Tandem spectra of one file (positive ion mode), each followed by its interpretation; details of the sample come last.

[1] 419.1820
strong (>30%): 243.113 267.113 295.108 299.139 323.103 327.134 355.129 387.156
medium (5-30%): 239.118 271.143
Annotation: Mass differences fit CH4O to 387.156, C6H12O6 to 239.118. Formula: undetermined. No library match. RT 4.1 min.

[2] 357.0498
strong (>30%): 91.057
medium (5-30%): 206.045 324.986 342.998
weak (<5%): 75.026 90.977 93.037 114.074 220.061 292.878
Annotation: Candidate ion formulas, none certain: C12H13N4O7S+ (56% of fragment height). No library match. RT 3.7 min.

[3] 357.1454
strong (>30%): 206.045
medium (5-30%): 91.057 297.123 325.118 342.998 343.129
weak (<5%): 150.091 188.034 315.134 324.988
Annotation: Mass differences fit CH4O to 325.118. Candidate ion formulas, none certain: C19H21N2O5+ (74% of fragment height). Top candidate: [M+H]+ of C19H20N2O5. Assuming C19H21N2O5+: fragment formulas: 343.129 C18H19N2O5+, 325.118 C18H17N2O4+, 315.134 C17H19N2O4+, 297.123 C17H17N2O3+, 206.045 C10H8NO4+, 188.034 C10H6NO3+, 150.091 C9H12NO+. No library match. RT 4.1 min.

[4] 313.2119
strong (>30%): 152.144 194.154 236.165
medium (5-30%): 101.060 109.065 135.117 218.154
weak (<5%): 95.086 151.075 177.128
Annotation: Candidate ion formulas, none certain: C16H29N2O4+ (92% of fragment height). Top candidate: [M+H]+ of C16H28N2O4. Assuming C16H29N2O4+: main product ions: 236.165 C14H22NO2+, 218.154 C14H20NO+, 194.154 C12H20NO+, 152.144 C10H18N+, 135.117 C10H15+, 109.065 C7H9O+, 101.060 C5H9O2+. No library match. RT 4.1 min.

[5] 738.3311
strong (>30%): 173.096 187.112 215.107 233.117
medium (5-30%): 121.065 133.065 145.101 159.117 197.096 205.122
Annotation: Low-mass fragments fit 159.117 C12H15+, 145.101 C11H13+, 121.065 C8H9O+. Candidate ion formulas, none certain: C29H57NO18P+ (98% of fragment height). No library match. RT 3.7 min.

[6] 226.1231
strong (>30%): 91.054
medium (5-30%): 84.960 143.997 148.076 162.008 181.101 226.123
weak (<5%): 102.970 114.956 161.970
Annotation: Tentative composition C15H16NO+. (p = 0.82). RT 4.4 min.
Annotated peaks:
- 91.054 C7H7+
- 148.076 C9H10NO+
- 181.101 C14H13+
- 226.123 precursor

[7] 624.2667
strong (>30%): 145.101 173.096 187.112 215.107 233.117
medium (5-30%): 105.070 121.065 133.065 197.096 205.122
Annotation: Candidate ion formulas, none certain: C30H42NO13+ (97% of fragment height). Top candidate: [M+NH4]+ of C30H38O13. Assuming C30H42NO13+: main product ions: 233.117 C14H17O3+, 215.107 C14H15O2+, 205.122 C13H17O2+, 197.096 C14H13O+, 187.112 C13H15O+, 173.096 C12H13O+, 145.101 C11H13+, 133.065 C9H9O+, 121.065 C8H9O+, 105.070 C8H9+. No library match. RT 3.8 min.

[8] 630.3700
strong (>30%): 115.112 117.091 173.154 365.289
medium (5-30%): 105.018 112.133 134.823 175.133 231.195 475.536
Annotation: Tentative composition C28H56NO14+. (p = 0.62). RT 4.1 min.
Annotated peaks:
- 105.018 C3H5O4+
- 115.112 C7H15O+
- 117.091 C6H13O2+
- 173.154 C10H21O2+
- 175.133 C9H19O3+
- 231.195 C13H27O3+
- 365.289 C19H41O6+

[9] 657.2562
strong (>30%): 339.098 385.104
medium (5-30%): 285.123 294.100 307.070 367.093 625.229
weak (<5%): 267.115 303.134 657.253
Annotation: Tentative composition C35H37N4O9+. Class: Tetrapyrroles and derivatives. (p = 0.77). RT 3.8 min.
Annotated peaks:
- 285.123 C16H17N2O3+
- 307.070 C17H11N2O4+
- 339.098 C18H15N2O5+
- 367.093 C19H15N2O6+
- 385.104 C19H17N2O7+
- 625.229 C34H33N4O8+
- 657.253 precursor

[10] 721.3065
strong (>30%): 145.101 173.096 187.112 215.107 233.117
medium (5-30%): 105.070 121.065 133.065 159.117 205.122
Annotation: Candidate ion formulas, none certain: C36H49O15+ (100% of fragment height). Top candidate: [M+H]+ of C36H48O15. Assuming C36H49O15+: main product ions: 233.117 C14H17O3+, 215.107 C14H15O2+, 205.122 C13H17O2+, 187.112 C13H15O+, 173.096 C12H13O+, 159.117 C12H15+, 145.101 C11H13+, 133.065 C9H9O+, 121.065 C8H9O+, 105.070 C8H9+. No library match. RT 3.7 min.

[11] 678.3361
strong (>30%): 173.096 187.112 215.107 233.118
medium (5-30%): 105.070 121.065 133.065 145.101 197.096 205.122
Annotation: Low-mass fragments fit 145.101 C11H13+, 121.065 C8H9O+, 105.070 C8H9+. Candidate ion formulas, none certain: C31H52NO15+ (96% of fragment height). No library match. RT 3.9 min.

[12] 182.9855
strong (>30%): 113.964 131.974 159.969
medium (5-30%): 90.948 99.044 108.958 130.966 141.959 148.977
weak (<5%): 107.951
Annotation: Reads as inorganic or metal-containing ion. (p = 0.80). RT 4.4 min.

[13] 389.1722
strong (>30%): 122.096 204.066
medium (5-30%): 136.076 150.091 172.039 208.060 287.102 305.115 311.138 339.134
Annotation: Tentative composition C20H25N2O6+. (p = 0.65). RT 3.7 min.
Annotated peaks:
- 122.096 C8H12N+
- 136.076 C8H10NO+
- 150.091 C9H12NO+
- 172.039 C10H6NO2+
- 204.066 C11H10NO3+
- 208.060 C10H10NO4+
- 287.102 C15H15N2O4+
- 311.138 C18H19N2O3+
- 339.134 C19H19N2O4+

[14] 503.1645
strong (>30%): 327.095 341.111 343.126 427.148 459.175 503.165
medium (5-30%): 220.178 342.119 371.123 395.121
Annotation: Tentative composition C22H28N2NaO10+. (p = 0.56). RT 4.0 min.
Annotated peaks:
- 327.095 C15H16N2NaO5+
- 341.111 C16H18N2NaO5+
- 342.119 C15H20NO8+
- 343.126 C16H20N2NaO5+
- 371.123 C19H19N2O6+
- 395.121 C19H20N2NaO6+
- 427.148 C20H24N2NaO7+
- 459.175 C21H28N2NaO8+
- 503.165 precursor

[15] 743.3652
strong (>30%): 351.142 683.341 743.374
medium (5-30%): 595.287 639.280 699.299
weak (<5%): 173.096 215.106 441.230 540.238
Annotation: Tentative composition C38H56NaO13+. This scan alone may not settle the call. (p = 0.62). RT 3.7 min.
Structure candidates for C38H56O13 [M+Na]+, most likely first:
- Cucurbitacin B 2-O-beta-D-glucoside, CC(=O)OC(C)(C)C=CC(=O)C(C)(O)C1C(O)CC2(C)C3CC=C4C(CC(OC5OC(CO)C(O)C(O)C5O)C(=O)C4(C)C)C3(C)C(=O)CC12C 0.15
- something else 0.85
Annotated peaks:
- 351.142 C16H24NaO7+
- 595.287 C32H44NaO9+
- 683.341 C36H52NaO11+
- 699.299 C35H48NaO13+

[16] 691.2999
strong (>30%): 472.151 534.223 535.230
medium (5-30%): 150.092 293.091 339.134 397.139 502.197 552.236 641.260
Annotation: Tentative composition C36H43N4O10+. (p = 0.59). RT 3.8 min.
Annotated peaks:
- 150.092 C9H12NO+
- 293.091 C17H13N2O3+
- 339.134 C19H19N2O4+
- 397.139 C21H21N2O6+
- 472.151 C26H22N3O6+
- 502.197 C28H28N3O6+
- 534.223 C29H32N3O7+
- 535.230 C26H35N2O10+
- 641.260 C35H37N4O8+

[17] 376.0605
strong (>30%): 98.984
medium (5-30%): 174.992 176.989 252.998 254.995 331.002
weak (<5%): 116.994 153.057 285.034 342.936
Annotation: Tentative composition C10H26Cl3NO5P+. Another ion of the same compound would help confirm this. (p = 0.52). RT 4.6 min.
Annotated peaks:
- 254.995 C5H14Cl2O5P+

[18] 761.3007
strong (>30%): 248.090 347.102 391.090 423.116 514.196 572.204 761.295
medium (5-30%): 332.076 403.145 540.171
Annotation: Tentative composition C36H50NaO16+. This scan alone may not settle the call. RT 3.7 min.

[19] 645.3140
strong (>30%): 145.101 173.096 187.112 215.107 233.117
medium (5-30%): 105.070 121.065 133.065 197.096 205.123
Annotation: Low-mass fragments fit 145.101 C11H13+, 121.065 C8H9O+, 105.070 C8H9+. Candidate ion formulas, none certain: C31H49O14+ (96% of fragment height). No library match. RT 3.7 min.

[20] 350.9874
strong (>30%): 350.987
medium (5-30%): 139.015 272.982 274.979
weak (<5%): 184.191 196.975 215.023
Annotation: Tentative composition C9H18Cl3NaO4P+. The selected precursor is its M+2 isotope peak. RT 4.6 min.

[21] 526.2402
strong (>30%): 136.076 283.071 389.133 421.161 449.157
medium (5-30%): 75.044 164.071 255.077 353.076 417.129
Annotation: Low-mass fragments fit 136.076 C8H10NO+, 75.044 C3H7O2+. Possible markers: 136.076 (tyrosine immonium). Formula: undetermined. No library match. RT 4.1 min.

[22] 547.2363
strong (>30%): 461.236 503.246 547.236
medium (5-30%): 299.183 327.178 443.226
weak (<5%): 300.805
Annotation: Tentative composition C23H40NaO13+. (p = 0.59). RT 3.8 min.
Annotated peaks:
- 299.183 C14H28NaO5+
- 327.178 C15H28NaO6+
- 443.226 C20H36NaO9+
- 461.236 C20H38NaO10+
- 503.246 C22H40NaO11+
- 547.236 precursor

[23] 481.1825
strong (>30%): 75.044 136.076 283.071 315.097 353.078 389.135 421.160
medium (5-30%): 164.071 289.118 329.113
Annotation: Tentative composition C22H29N2O10+. (p = 0.77). RT 4.0 min.
Annotated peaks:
- 75.044 C3H7O2+
- 136.076 C8H10NO+
- 164.071 C9H10NO2+
- 289.118 C15H17N2O4+
- 315.097 C16H15N2O5+
- 329.113 C17H17N2O5+
- 389.135 C19H21N2O7+
- 421.160 C20H25N2O8+

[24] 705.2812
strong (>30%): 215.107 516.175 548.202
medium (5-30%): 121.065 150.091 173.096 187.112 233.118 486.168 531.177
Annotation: Low-mass fragments fit 150.091 C9H12NO+, 121.065 C8H9O+. Formula: undetermined. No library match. RT 3.6 min.

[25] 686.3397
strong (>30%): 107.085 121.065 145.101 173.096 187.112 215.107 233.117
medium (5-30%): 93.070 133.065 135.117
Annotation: Candidate ion formulas, none certain: C33H52NO14+ (91% of fragment height). Top candidate: [M+NH4]+ of C33H48O14. Assuming C33H52NO14+: peaks explained: 233.117 C14H17O3+, 215.107 C14H15O2+, 187.112 C13H15O+, 173.096 C12H13O+, 145.101 C11H13+, 135.117 C10H15+, 133.065 C9H9O+, 121.065 C8H9O+, 107.085 C8H11+, 93.070 C7H9+. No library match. RT 3.8 min.

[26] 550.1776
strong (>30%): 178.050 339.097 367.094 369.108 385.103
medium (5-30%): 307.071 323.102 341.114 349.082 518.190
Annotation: Formula: undetermined. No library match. RT 3.7 min.

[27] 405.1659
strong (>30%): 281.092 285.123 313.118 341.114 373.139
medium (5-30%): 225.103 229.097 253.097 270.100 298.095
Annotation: C20H25N2O7+; most likely C20H24N2O7 as [M+H]+. No structure assigned. (p = 0.73). RT 4.6 min.
Annotated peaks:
- 225.103 C14H13N2O+
- 229.097 C13H13N2O2+
- 253.097 C15H13N2O2+
- 270.100 C15H14N2O3+•
- 285.123 C16H17N2O3+
- 298.095 C16H14N2O4+•
- 313.118 C17H17N2O4+
- 341.114 C18H17N2O5+
- 373.139 C19H21N2O6+

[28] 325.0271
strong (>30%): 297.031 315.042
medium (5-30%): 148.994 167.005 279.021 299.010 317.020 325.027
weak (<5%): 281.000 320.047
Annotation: Reads as calcium adduct ion (CaC9H17O8S+). (p = 0.63). RT 4.0 min.

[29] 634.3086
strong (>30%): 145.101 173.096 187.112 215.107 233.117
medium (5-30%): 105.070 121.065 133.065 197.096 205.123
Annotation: Candidate ion formulas, none certain: C29H48NO14+ (92% of fragment height). Top candidate: [M+NH4]+ of C29H44O14. Assuming C29H48NO14+: fragments: 233.117 C14H17O3+, 215.107 C14H15O2+, 205.123 C13H17O2+, 197.096 C14H13O+, 187.112 C13H15O+, 173.096 C12H13O+, 145.101 C11H13+, 133.065 C9H9O+, 121.065 C8H9O+, 105.070 C8H9+. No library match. RT 3.8 min.

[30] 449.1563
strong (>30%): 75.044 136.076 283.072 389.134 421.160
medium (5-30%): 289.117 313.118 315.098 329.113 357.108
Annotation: Mass differences fit CO to 421.160, C2H4O2 to 389.134. Low-mass fragments fit 136.076 C8H10NO+, 75.044 C3H7O2+. Possible markers: 136.076 (tyrosine immonium). Formula: undetermined. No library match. RT 4.0 min.

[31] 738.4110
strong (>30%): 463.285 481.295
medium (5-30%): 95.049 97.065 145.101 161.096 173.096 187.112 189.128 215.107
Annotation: [M+NH4]+ of C38H56O13; probably Cucurbitacin B 2-O-beta-D-glucoside, CC(=O)OC(C)(C)C=CC(=O)C(C)(O)C1C(O)CC2(C)C3CC=C4C(CC(OC5OC(CO)C(O)C(O)C5O)C(=O)C4(C)C)C3(C)C(=O)CC12C or a near isomer. Class: Steroids and steroid derivatives. (p = 0.72). RT 3.7 min.
Structure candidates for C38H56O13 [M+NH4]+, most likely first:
- Cucurbitacin B 2-O-beta-D-glucoside, CC(=O)OC(C)(C)C=CC(=O)C(C)(O)C1C(O)CC2(C)C3CC=C4C(CC(OC5OC(CO)C(O)C(O)C5O)C(=O)C4(C)C)C3(C)C(=O)CC12C 0.72
- CC(=O)OC(C)(C)C=CC(=O)C(C)(O)C1C(OC2OC(CO)C(O)C(O)C2O)CC2(C)C3CC=C4C(CC(O)C(=O)C4(C)C)C3(C)C(=O)CC12C 0.08
- something else 0.20
Annotated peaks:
- 95.049 C6H7O+
- 97.065 C6H9O+
- 145.101 C11H13+
- 161.096 C11H13O+
- 173.096 C12H13O+
- 187.112 C13H15O+
- 189.128 C13H17O+
- 215.107 C14H15O2+
- 481.295 C30H41O5+

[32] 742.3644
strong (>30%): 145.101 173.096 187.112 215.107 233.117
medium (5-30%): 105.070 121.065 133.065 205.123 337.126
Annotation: C36H56NO15+; most likely C36H52O15 as [M+NH4]+. No structure assigned. (p = 0.76). RT 3.8 min.
Annotated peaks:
- 105.070 C8H9+
- 121.065 C8H9O+
- 133.065 C9H9O+
- 145.101 C11H13+
- 173.096 C12H13O+
- 187.112 C13H15O+
- 205.123 C13H17O2+
- 215.107 C14H15O2+
- 233.117 C14H17O3+

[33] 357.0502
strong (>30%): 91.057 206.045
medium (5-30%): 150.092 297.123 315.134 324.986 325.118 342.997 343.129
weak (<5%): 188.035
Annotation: Low-mass fragments fit 150.092 C9H12NO+. Candidate ion formulas, none certain: C12H13N4O7S+ (45% of fragment height). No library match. RT 4.1 min.

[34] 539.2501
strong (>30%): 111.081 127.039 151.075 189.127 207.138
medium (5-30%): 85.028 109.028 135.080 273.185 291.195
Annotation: Candidate ion formulas, none certain: C27H39O11+ (100% of fragment height). Top candidate: [M+H]+ of C27H38O11. Assuming C27H39O11+: fragment formulas: 291.195 C18H27O3+, 273.185 C18H25O2+, 207.138 C13H19O2+, 189.127 C13H17O+, 151.075 C9H11O2+, 135.080 C9H11O+, 127.039 C6H7O3+, 111.081 C7H11O+, 109.028 C6H5O2+, 85.028 C4H5O2+. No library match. RT 3.6 min.

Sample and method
Organism: Cucumis melo (melon)
Mass spectrometer: Q Exactive
Run details: treatment: Pseudomonas chlororaphis 1606 alone; time: 5 days; material: leaves
Data set: bacterized leaves
Tags: Leaves changes after bacterization
Repository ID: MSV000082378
